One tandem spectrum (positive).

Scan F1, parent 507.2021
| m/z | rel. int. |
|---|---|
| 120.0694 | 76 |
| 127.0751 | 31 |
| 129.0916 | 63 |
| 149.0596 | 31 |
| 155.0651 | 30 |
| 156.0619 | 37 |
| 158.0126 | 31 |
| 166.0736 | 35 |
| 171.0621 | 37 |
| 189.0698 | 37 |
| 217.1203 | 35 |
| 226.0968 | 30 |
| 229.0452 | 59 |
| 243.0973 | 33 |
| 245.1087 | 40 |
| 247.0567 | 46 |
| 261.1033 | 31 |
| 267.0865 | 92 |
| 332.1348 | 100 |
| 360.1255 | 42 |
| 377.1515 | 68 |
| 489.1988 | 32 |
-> By mass alone: 129.0916 C7H13O2+. No formula scored well. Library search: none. Retention 186 s.

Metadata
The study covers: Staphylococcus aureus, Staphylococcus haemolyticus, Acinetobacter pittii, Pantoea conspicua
Acquired on: maXis
Preparation in this study: 50% MeOH extraction of bacterial isolates; C18 reversed-phase UHPLC, Bruker maXis Impact QTOF, positive mode LC-MS/MS, 5 uL injection.
Material: bacterial isolate extract
Method: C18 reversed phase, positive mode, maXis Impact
Extract: 50% methanol
Dataset: Metabolome vs Metagenome Project
Accession: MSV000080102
